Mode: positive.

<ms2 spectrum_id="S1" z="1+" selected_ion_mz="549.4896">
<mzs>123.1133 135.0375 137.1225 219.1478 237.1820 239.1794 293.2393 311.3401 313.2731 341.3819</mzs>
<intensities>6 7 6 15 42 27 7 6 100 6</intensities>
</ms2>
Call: Tentative composition C35H65O4+. Observed at 917 s.

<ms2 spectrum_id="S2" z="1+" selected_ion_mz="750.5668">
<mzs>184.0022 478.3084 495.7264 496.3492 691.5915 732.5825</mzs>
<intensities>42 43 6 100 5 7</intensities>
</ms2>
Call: Tentative composition C40H81NO9P+. A better scan would help confirm this. Observed at 919 s.

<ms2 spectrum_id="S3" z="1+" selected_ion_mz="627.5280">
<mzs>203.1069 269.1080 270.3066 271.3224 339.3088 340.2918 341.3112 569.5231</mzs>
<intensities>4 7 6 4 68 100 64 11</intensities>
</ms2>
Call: Tentative composition C41H69O4+. What was isolated is the M+2 isotope of that ion. Observed at 927 s.

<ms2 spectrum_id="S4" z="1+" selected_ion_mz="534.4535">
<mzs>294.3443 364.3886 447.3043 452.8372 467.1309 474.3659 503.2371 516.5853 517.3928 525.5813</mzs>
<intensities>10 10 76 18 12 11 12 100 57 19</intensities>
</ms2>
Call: Tentative composition C33H60NO4+. A better scan would help confirm this. Some main peaks are unassigned, so the spectrum may be mixed. Observed at 929 s.

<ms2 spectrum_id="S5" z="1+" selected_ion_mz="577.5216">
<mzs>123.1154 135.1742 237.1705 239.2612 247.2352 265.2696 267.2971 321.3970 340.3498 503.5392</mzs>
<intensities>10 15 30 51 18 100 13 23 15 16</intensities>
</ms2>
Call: The ion is C37H69O4+. A better scan would help confirm this. Some main peaks are unassigned, so the spectrum may be mixed. Observed at 929 s.

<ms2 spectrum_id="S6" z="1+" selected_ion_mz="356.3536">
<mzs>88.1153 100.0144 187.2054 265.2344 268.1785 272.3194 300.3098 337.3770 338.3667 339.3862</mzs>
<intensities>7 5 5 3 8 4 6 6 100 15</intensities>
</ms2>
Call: Tentative composition C22H46NO2+. Some main peaks are unassigned, so the spectrum may be mixed. Observed at 930 s.

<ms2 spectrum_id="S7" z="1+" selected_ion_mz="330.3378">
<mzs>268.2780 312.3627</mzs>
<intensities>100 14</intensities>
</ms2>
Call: The ion is C20H44NO2+. Observed at 933 s.

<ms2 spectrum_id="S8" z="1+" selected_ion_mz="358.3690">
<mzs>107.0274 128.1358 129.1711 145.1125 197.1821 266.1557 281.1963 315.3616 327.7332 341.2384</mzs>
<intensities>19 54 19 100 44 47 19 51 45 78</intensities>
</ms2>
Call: Tentative composition C22H48NO2+. Observed at 933 s.

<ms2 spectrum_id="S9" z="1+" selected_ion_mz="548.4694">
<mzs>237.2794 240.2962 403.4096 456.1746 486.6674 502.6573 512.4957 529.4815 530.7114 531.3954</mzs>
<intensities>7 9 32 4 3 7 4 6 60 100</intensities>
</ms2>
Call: Tentative composition C34H62NO4+. A better scan would help confirm this. Some main peaks are unassigned, so the spectrum may be mixed. Observed at 935 s.

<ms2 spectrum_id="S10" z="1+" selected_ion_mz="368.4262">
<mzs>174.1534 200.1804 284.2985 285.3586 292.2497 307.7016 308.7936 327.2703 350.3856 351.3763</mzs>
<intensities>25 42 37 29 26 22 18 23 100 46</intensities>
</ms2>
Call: Tentative composition C25H54N+. Some main peaks are unassigned, so the spectrum may be mixed. Observed at 936 s.

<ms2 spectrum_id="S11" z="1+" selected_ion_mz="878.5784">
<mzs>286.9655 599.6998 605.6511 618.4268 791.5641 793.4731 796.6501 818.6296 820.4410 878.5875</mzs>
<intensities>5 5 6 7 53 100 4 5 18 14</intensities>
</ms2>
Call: Tentative composition C45H85NO13P+. A better scan would help confirm this. Observed at 936 s.

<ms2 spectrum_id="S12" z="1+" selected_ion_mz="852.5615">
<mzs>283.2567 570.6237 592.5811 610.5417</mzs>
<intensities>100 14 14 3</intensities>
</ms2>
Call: A weak lead: PI 34:2, C43H79O13P, [M+NH4]+. A better scan would help confirm this. Confidence 0.66. Observed at 941 s.

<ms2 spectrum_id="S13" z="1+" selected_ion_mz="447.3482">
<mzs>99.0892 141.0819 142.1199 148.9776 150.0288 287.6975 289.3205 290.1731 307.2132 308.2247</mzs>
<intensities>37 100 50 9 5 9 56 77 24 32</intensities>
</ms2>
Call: Tentative composition C28H47O4+. A better scan would help confirm this. Some main peaks are unassigned, so the spectrum may be mixed. Observed at 942 s.

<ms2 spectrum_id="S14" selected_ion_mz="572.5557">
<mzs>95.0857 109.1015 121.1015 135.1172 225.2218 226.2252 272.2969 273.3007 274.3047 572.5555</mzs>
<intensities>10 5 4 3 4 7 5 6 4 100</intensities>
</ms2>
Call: Small ions: 135.1172 C10H15+, 121.1015 C9H13+, 109.1015 C8H13+, 95.0857 C7H11+. No formula scored well. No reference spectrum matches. Observed at 946 s.

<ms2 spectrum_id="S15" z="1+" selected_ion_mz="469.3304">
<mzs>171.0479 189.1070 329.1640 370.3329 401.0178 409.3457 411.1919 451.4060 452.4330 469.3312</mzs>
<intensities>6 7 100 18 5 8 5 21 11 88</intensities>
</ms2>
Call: Tentative composition C28H46NaO4+. Another ion of the same compound would help confirm this. Some main peaks are unassigned, so the spectrum may be mixed. Observed at 949 s.

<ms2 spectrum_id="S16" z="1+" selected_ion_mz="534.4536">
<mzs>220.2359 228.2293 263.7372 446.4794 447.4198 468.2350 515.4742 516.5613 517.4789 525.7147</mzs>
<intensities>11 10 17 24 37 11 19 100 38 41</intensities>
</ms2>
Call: Tentative composition C33H60NO4+. A better scan would help confirm this. Some main peaks are unassigned, so the spectrum may be mixed. Observed at 949 s.

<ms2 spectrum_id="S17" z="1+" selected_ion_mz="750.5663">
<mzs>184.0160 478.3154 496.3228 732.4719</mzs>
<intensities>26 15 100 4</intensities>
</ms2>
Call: Tentative composition C40H81NO9P+. A better scan would help confirm this. Some main peaks are unassigned, so the spectrum may be mixed. Observed at 953 s.

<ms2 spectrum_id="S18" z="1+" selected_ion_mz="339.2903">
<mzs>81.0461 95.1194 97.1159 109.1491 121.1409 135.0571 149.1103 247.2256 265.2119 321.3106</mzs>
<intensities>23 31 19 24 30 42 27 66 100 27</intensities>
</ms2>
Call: Tentative composition C21H39O3+. A better scan would help confirm this. Some main peaks are unassigned, so the spectrum may be mixed. Observed at 955 s.

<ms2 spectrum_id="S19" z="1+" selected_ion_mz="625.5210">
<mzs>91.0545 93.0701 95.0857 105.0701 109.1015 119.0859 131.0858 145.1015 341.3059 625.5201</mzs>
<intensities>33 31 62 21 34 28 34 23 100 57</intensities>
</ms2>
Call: Tentative composition C41H69O4+. Observed at 956 s.

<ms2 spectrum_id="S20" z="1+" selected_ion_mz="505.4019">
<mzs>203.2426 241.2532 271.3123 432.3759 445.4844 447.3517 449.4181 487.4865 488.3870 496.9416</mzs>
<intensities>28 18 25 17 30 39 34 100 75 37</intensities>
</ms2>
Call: Tentative composition C30H53N2O4+. A better scan would help confirm this. Some main peaks are unassigned, so the spectrum may be mixed. Observed at 957 s.

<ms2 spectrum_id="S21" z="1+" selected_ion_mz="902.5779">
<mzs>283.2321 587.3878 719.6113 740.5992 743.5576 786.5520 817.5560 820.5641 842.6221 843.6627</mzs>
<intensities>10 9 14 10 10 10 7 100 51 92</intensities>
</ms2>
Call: Tentative composition C47H85NO13P+. Observed at 961 s.

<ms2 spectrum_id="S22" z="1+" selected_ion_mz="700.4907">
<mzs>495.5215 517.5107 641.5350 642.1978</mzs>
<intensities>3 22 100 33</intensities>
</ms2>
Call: Tentative composition C36H72NNaO8P+. A better scan would help confirm this. Some main peaks are unassigned, so the spectrum may be mixed. Observed at 963 s.

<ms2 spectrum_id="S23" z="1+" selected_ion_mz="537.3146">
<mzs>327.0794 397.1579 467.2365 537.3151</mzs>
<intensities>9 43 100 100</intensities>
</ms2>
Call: Peaks explained: 467.2365 C28H36O4P+, 397.1579 C23H26O4P+, 327.0794 C18H16O4P+. Tentative composition C33H46O4P+. Confidence 0.81. Observed at 966 s.
Candidates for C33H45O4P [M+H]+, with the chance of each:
- tris[4-(2-methylbutan-2-yl)phenyl] phosphate, CCC(C)(C)c1ccc(OP(=O)(Oc2ccc(C(C)(C)CC)cc2)Oc2ccc(C(C)(C)CC)cc2)cc1 36%
- tris[2-(2-methylbutan-2-yl)phenyl] phosphate, CCC(C)(C)c1ccccc1OP(=O)(Oc1ccccc1C(C)(C)CC)Oc1ccccc1C(C)(C)CC 10%
- tris(2-pentylphenyl) phosphate, CCCCCc1ccccc1OP(=O)(Oc1ccccc1CCCCC)Oc1ccccc1CCCCC 4%
- tris(4-pentylphenyl) phosphate, CCCCCc1ccc(OP(=O)(Oc2ccc(CCCCC)cc2)Oc2ccc(CCCCC)cc2)cc1 4%
- something else 46%

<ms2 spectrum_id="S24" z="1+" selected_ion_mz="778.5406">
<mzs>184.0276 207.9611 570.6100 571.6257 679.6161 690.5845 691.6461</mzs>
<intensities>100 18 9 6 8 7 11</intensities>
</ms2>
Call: Tentative composition C44H77NO8P+. Observed at 971 s.

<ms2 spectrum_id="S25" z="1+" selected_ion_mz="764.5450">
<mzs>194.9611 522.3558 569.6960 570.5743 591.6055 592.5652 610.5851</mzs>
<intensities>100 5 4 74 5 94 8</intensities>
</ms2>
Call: Tentative composition C40H79NO10P+. A better scan would help confirm this. Observed at 975 s.

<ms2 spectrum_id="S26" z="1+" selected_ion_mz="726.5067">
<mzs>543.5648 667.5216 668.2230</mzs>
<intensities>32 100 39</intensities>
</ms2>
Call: Tentative composition C38H74NNaO8P+. A better scan would help confirm this. Some main peaks are unassigned, so the spectrum may be mixed. Observed at 981 s.

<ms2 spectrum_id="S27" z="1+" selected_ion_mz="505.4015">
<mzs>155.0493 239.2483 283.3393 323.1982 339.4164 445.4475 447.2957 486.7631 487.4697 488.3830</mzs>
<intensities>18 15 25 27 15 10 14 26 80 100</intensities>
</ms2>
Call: Tentative composition C30H53N2O4+. A better scan would help confirm this. Some main peaks are unassigned, so the spectrum may be mixed. Observed at 984 s.

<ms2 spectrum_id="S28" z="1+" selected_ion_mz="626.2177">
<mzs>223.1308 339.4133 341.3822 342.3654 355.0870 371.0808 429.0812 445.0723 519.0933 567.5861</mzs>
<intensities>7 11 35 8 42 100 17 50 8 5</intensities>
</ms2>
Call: Likely siloxane background ion. A better scan would help confirm this. Confidence 0.93. Observed at 985 s.

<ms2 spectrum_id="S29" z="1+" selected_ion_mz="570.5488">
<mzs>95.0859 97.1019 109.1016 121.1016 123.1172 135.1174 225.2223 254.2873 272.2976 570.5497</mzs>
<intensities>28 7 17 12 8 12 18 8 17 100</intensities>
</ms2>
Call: Tentative composition C35H72NO4+. A better scan would help confirm this. Confidence 0.69. Observed at 987 s.

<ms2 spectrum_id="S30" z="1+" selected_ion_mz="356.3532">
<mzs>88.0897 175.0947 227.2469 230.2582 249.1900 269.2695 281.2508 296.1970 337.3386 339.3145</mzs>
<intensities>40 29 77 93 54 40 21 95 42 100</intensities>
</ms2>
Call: The ion is C22H46NO2+. Observed at 988 s.

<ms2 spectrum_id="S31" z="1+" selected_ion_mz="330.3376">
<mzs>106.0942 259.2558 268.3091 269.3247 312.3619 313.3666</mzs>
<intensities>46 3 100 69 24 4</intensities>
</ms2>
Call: Tentative composition C20H44NO2+. Some main peaks are unassigned, so the spectrum may be mixed. Observed at 989 s.

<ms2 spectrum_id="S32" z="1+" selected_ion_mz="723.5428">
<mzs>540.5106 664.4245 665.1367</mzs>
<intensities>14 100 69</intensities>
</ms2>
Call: The ion is C39H77N2NaO6P+. A better scan would help confirm this. Some main peaks are unassigned, so the spectrum may be mixed. Observed at 989 s.

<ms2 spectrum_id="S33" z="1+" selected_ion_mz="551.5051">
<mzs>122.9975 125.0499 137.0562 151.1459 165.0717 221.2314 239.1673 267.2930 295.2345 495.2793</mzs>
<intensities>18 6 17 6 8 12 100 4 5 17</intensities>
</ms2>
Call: The ion is C35H67O4+. A better scan would help confirm this. Some main peaks are unassigned, so the spectrum may be mixed. Observed at 993 s.

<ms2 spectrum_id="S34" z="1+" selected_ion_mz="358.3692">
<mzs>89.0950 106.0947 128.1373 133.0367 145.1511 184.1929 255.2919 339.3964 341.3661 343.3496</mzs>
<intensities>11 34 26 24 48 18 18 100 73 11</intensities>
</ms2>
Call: Tentative composition C22H48NO2+. Observed at 996 s.

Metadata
Source: Homo sapiens
MS platform: LTQ Orbitrap Velos
Study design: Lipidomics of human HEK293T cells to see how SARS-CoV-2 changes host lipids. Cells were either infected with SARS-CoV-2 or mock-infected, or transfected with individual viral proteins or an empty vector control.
Strain: HEK293T
Treatment: viral protein NSP5 C145A mutant plasmid
Material: cells
Time: 48 h
Title: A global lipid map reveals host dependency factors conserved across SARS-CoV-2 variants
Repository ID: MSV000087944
